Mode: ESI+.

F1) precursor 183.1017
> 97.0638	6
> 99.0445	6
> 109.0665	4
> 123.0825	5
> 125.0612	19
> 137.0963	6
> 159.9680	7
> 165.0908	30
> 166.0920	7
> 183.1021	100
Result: Likely formula C10H14O3 ([M+H]+, ion C10H15O3+). Elutes at 119 s.
Fragment ions: 183.1021 = C10H15O3+ (precursor); 165.0908 = C10H13O2+ (H2O lost); 137.0963 = C9H13O+ (CH2O2 lost); 125.0612 = C7H9O2+ (C3H6O lost); 109.0665 = C7H9O+ (C3H6O2 lost); 99.0445 = C5H7O2+ (C5H8O lost); 97.0638 = C6H9O+ (C4H6O2 lost)

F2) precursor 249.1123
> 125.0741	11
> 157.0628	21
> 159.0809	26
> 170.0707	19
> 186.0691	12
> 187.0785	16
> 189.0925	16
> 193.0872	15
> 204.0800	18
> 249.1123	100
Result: Tentative composition C14H17O4+. Elutes at 165 s.

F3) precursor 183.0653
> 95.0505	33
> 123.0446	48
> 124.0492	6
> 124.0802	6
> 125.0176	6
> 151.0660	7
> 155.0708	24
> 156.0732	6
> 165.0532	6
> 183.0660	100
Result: Likely formula C9H10O4 ([M+H]+, ion C9H11O4+). Elutes at 158 s.
Possible structures for C9H10O4 [M+H]+ (probability): Syringaldehyde, COc1cc(C=O)cc(OC)c1O 0.24; methyl 6,7-dioxabicyclo[3.2.2]nona-2,8-diene-3-carboxylate, COC(=O)C1=CC2C=CC(C1)OO2 0.08; 2-hydroxy-3,4-dimethoxybenzaldehyde, COc1ccc(C=O)c(O)c1OC 0.04; something else 0.64
Fragment ions: 183.0660 = C9H11O4+ (precursor); 165.0532 = C9H9O3+ (H2O lost); 155.0708 = C8H11O3+ (CO lost); 123.0446 = C7H7O2+ (C2H4O2 lost); 95.0505 = C6H7O+ (C3H4O3 lost)

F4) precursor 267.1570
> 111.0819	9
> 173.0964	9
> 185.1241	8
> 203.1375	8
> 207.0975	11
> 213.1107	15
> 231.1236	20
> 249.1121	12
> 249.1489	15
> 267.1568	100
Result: Tentative composition C15H23O4+. A better scan would help confirm this. Elutes at 158 s.

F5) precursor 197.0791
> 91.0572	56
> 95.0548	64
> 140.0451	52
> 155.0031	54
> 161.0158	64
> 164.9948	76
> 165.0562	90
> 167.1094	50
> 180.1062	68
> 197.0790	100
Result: Tentative composition C8H14NaO4+. A better scan would help confirm this. Some main peaks are unassigned, so the spectrum may be mixed. Elutes at 161 s.

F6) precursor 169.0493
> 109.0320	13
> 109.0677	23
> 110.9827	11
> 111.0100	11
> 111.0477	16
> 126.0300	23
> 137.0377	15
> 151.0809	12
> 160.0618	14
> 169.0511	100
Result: Likely formula C8H8O4 ([M+H]+, ion C8H9O4+). Elutes at 126 s.

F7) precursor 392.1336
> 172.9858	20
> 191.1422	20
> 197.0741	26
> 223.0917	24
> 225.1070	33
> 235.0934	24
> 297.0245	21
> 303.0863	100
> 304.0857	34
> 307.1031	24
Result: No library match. Formula: undetermined. Elutes at 112 s.

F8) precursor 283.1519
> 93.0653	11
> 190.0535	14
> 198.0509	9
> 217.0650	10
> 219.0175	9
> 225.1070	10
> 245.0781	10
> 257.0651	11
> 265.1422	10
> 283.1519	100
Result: Tentative composition C15H23O5+. A better scan would help confirm this. Elutes at 124 s.

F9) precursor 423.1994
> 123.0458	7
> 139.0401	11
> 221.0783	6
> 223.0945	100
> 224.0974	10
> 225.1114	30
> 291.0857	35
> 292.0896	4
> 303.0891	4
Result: Tentative composition C20H32NaO8+. Elutes at 117 s.
Fragment ions: 291.0857 = C13H16NaO6+; 139.0401 = C7H7O3+; 123.0458 = C7H7O2+

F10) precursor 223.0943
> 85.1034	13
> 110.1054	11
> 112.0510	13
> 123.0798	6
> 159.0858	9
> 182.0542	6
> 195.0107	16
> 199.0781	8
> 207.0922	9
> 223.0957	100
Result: Tentative composition C10H16NaO4+. A better scan would help confirm this. Elutes at 126 s.

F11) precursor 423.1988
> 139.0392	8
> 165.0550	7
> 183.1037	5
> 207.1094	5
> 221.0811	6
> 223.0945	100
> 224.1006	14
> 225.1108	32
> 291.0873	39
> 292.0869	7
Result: Tentative composition C20H32NaO8+. Elutes at 120 s.
Fragment ions: 291.0873 = C13H16NaO6+; 183.1037 = C10H15O3+; 165.0550 = C9H9O3+; 139.0392 = C7H7O3+

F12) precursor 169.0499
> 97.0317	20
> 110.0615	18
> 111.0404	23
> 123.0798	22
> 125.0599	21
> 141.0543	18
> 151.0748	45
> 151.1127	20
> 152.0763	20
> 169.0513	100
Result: Ion formula C8H9O4+; adduct and structure open. A better scan would help confirm this. Some main peaks are unassigned, so the spectrum may be mixed. Elutes at 124 s.

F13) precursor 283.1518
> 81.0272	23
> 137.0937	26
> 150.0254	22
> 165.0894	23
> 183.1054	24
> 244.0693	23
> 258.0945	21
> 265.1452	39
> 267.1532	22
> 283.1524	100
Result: Tentative composition C15H23O5+. A better scan would help confirm this. Some main peaks are unassigned, so the spectrum may be mixed. Elutes at 127 s.

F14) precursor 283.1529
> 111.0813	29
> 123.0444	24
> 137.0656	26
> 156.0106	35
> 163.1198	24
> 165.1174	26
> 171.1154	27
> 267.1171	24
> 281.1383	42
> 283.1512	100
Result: Tentative composition C15H23O5+. A better scan would help confirm this. Some main peaks are unassigned, so the spectrum may be mixed. Elutes at 167 s.

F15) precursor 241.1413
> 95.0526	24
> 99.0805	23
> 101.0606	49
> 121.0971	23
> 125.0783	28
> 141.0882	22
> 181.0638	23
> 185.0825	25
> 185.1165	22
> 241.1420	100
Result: Tentative composition C13H21O4+. This spectrum alone may not be enough to confirm it. Some main peaks are unassigned, so the spectrum may be mixed. Elutes at 133 s.

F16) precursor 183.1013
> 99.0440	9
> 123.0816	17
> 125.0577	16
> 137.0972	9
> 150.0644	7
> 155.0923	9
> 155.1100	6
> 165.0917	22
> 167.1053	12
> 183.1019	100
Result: Ion formula C10H15O3+; adduct and structure open. Elutes at 115 s.

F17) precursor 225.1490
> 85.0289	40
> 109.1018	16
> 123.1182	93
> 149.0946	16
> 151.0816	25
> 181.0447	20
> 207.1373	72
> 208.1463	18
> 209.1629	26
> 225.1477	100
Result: Ion formula C13H21O3+; adduct and structure open. Elutes at 142 s.

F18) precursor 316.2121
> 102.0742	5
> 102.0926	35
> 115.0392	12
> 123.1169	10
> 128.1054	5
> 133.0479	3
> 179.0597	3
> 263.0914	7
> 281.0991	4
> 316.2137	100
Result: Likely formula C16H29NO5 ([M+H]+, ion C16H30NO5+). A better scan would help confirm this. Elutes at 134 s.
Possible structures for C16H29NO5 [M+H]+ (probability): COC(=O)CCC(=O)OCCN1C(C)(C)CC(O)CC1(C)C 0.09; CC1(C)CC(OC(=O)CCCC(=O)O)CC(C)(C)N1CCO (in silico) 0.03; something else 0.88
Fragment ions: 316.2137 = C16H30NO5+ (precursor); 133.0479 = C5H9O4+; 128.1054 = C7H14NO+; 123.1169 = C9H15+; 115.0392 = C5H7O3+; 102.0926 = C5H12NO+

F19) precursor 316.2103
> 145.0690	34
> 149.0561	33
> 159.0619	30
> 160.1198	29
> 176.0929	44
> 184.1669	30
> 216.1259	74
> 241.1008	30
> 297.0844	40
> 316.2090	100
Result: Tentative composition C16H30NO5+. A better scan would help confirm this. Some main peaks are unassigned, so the spectrum may be mixed. Elutes at 117 s.

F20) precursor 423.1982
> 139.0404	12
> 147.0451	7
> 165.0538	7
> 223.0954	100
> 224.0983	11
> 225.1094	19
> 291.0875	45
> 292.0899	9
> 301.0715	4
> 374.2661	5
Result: Tentative composition C20H32NaO8+. Elutes at 121 s.
Fragment ions: 291.0875 = C13H16NaO6+; 225.1094 = C10H18NaO4+; 147.0451 = C9H7O2+; 139.0404 = C7H7O3+

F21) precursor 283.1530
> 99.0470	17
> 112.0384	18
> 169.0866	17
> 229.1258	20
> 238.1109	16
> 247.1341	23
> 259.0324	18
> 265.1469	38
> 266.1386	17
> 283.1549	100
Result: Tentative composition C15H23O5+. Some main peaks are unassigned, so the spectrum may be mixed. Elutes at 145 s.

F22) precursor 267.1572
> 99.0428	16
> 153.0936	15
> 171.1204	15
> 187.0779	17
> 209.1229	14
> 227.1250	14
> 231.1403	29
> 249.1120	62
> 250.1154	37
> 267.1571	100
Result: Tentative composition C15H23O4+. A better scan would help confirm this. Some main peaks are unassigned, so the spectrum may be mixed. Elutes at 149 s.

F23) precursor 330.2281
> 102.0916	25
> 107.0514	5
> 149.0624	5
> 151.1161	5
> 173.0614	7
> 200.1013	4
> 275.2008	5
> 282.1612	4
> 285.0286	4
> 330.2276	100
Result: Ion formula C17H32NO5+; adduct and structure open. A better scan would help confirm this. Elutes at 156 s.

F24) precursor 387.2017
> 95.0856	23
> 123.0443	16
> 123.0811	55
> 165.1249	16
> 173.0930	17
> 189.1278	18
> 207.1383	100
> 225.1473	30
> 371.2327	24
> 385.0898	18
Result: Likely formula C19H30O8 ([M+H]+, ion C19H31O8+). Elutes at 148 s.
Possible structures for C19H30O8 [M+H]+ (probability): Macarangioside D, CC(C=CC1C(CO)=CC(=O)CC1(C)C)OC1OC(CO)C(O)C(O)C1O 0.04; CC(=O)C=CC12OC1(C)CC(OC1OC(CO)C(O)C(O)C1O)CC2(C)C 0.03; CC1=CC(=O)CC(C)(C)C1=CC(O)C(C)OC1OC(CO)C(O)C(O)C1O 0.03; something else 0.90
Fragment ions: 225.1473 = C13H21O3+; 207.1383 = C13H19O2+; 189.1278 = C13H17O+; 123.0811 = C8H11O+; 123.0443 = C7H7O2+; 95.0856 = C7H11+

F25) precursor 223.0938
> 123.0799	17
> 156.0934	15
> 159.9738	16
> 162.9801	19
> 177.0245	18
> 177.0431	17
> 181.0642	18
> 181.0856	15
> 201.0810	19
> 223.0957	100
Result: Ion formula C10H16NaO4+; adduct and structure open. A better scan would help confirm this. Elutes at 126 s.

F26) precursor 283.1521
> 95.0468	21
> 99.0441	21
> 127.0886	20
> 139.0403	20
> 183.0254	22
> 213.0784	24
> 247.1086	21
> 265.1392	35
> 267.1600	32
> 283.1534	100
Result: Tentative composition C15H23O5+. A better scan would help confirm this. Elutes at 141 s.

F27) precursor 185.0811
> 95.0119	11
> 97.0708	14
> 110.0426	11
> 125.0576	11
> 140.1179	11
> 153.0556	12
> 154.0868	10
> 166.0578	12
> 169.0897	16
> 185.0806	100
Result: Tentative composition C9H13O4+. A better scan would help confirm this. Elutes at 138 s.

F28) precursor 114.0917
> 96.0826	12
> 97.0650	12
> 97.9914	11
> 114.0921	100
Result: Likely formula C6H11NO ([M+H]+, ion C6H12NO+). A better scan would help confirm this. Elutes at 117 s.
Possible structures for C6H11NO [M+H]+ (probability): 1-imino-4-methylpentan-3-one, CC(C)C(=O)CC=N 0.23; CCC(O)=CC(C)=N 0.05; something else 0.72
Fragment ions: 114.0921 = C6H12NO+ (precursor); 97.0650 = C6H9O+ (NH3 lost); 96.0826 = C6H10N+ (H2O lost)

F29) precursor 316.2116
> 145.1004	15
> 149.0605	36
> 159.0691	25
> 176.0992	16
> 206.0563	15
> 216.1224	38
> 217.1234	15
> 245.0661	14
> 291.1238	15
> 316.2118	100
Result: Tentative composition C16H30NO5+. A better scan would help confirm this. Elutes at 121 s.

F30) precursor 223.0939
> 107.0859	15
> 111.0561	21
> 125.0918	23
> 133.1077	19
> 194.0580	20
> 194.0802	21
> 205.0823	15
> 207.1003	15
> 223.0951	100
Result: Ion formula C10H16NaO4+; adduct and structure open. A better scan would help confirm this. Elutes at 112 s.

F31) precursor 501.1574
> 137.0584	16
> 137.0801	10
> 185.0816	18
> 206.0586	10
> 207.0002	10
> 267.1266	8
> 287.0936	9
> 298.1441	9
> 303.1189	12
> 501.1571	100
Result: Likely formula C20H30O13 ([M+Na]+, ion C20H30NaO13+). Another ion of the same compound would help confirm this. Elutes at 131 s.
Fragment ions: 303.1189 = C15H20NaO5+; 207.0002 = C2H7O11+; 185.0816 = C9H13O4+; 137.0801 = C5H13O4+

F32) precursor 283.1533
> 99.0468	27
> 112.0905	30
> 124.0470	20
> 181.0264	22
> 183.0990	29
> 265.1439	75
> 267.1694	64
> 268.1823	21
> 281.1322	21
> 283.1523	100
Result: Tentative composition C15H23O5+. Some main peaks are unassigned, so the spectrum may be mixed. Elutes at 169 s.

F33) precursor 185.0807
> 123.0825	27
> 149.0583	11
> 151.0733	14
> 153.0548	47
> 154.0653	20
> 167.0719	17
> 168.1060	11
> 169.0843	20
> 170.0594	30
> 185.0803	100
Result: Likely formula C9H12O4 ([M+H]+, ion C9H13O4+). Elutes at 135 s.

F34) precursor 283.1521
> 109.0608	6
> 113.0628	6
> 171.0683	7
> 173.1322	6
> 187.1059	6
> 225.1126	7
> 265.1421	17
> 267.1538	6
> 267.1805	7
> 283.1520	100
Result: Tentative composition C15H23O5+. A better scan would help confirm this. Elutes at 149 s.

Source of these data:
Mass spectrometer: maXis
Run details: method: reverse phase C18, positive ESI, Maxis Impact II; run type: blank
Title: Lululemon clothes study
Tags: clothes, beauty
Repository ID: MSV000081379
